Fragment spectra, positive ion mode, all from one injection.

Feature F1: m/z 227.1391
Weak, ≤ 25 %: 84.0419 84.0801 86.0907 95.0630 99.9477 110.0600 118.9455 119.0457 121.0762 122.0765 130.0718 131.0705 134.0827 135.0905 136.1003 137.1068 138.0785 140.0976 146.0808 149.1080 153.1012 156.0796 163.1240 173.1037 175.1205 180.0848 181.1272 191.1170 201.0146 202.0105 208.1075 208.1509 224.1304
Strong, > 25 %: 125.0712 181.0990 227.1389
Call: Tentative composition C11H19N2O3+. A better scan would help confirm this. RT = 1.8 min.
Assigned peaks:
  227.1389 C11H19N2O3+ precursor
  191.1170 C11H15N2O+ (loss of 2 H2O)
  163.1240 C10H15N2+ (loss of CH2O2 + H2O)
  156.0796 C11H10N+ (loss of H9NO3)
  153.1012 C8H13N2O+ (loss of C3H6O2)
  149.1080 C9H13N2+ (loss of C2H6O3)
  146.0808 C6H12NO3+ (loss of C5H7N)
  137.1068 C8H13N2+ (loss of C3H6O3)
  135.0905 C8H11N2+ (loss of C3H8O3)
  131.0705 C6H11O3+ (loss of C5H8N2)
  125.0712 C6H9N2O+
  121.0762 C7H9N2+
  119.0457 C3H7N2O3+
  110.0600 C6H8NO+
  84.0801 C5H10N+

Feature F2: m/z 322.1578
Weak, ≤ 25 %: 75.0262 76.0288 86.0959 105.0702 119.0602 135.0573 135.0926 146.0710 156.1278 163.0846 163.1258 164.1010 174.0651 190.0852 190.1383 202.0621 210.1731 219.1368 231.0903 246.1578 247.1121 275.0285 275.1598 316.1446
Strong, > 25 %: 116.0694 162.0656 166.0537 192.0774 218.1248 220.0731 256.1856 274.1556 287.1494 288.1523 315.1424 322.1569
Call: Neutral losses: CH4S to 274.1556. Fragments with one fitting formula: 116.0694 C5H10NO2+, 105.0702 C8H9+, 86.0959 C5H12N+. Often a marker: 86.0959 (leucine or isoleucine immonium); isomers are possible. RT = 3.3 min

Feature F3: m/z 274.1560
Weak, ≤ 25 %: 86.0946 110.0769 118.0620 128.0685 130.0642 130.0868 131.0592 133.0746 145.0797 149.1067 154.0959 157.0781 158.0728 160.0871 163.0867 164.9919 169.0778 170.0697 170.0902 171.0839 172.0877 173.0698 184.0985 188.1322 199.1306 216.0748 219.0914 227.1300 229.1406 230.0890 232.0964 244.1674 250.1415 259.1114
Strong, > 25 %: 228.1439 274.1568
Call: Fragments with one fitting formula: 86.0946 C5H12N+. Often a marker: 86.0946 (leucine or isoleucine immonium); isomers are possible. RT = 3.3 min

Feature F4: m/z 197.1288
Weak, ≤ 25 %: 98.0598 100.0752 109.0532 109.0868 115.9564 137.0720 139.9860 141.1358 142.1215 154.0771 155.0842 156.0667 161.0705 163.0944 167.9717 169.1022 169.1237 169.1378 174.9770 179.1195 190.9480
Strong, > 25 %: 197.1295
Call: Tentative composition C10H17N2O2+. RT = 5.4 min

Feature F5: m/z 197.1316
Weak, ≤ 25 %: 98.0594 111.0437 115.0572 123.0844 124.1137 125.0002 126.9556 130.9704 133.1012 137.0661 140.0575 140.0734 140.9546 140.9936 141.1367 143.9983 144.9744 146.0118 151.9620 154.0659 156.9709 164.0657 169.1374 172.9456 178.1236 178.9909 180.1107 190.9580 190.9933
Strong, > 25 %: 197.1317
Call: Neutral losses: CO to 169.1374. Fragments with one fitting formula: 133.1012 C10H13+. RT = 13.0 min

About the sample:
Organism or sample type: Escherichia coli
MS platform: maXis 4G
Preparation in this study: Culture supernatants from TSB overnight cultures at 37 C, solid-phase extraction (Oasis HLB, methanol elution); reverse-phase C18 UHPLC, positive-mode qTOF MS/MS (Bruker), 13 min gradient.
Extract: solid-phase extraction, methanol eluate
Medium: tryptic soy broth
Material: culture supernatant
Dataset: AMG Bloom Attack
